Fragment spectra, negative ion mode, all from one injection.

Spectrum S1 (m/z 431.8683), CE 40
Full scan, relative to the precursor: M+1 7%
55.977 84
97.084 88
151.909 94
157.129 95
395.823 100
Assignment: Likely inorganic or metal-containing ion. Confidence 0.65. Observed at 24.5 min.

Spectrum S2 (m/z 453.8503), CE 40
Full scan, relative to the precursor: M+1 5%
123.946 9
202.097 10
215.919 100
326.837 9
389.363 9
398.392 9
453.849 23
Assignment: Likely inorganic or metal-containing ion. Confidence 0.65. Observed at 24.5 min.

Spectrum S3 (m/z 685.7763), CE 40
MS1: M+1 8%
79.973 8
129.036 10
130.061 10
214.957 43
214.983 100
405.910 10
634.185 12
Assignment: Likely inorganic or metal-containing ion. Confidence 0.65. Observed at 24.7 min.

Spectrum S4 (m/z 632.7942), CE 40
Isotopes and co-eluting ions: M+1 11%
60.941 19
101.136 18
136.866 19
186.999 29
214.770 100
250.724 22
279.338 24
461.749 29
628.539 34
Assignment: Likely inorganic or metal-containing ion. Confidence 0.65. Observed at 24.7 min.

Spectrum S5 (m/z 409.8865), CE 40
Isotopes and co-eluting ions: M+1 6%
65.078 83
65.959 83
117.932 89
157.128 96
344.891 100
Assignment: Likely inorganic or metal-containing ion. Confidence 0.65. Observed at 24.8 min.

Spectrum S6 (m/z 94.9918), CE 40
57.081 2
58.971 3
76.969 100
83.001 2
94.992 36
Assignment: Likely inorganic or metal-containing ion. Confidence 0.65. The spectrum may be mixed. Observed at 29.0 min.

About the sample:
Acquired on: Thermo Q Exactive Orbitrap
Study design: Cell culture medium (DMEM with 10% fetal bovine serum) was treated with or without hydrogen peroxide to find catabolic products of tryptophan. The metabolomes of treated and untreated medium were compared by untargeted LC-MS.
Sample: run type: medium control; material: DMEM with 10% fetal bovine serum; group: +DON; chromatography: HILIC; SeQuant ZIC-pHILIC 5um polymer, 150x2.1mm
Study: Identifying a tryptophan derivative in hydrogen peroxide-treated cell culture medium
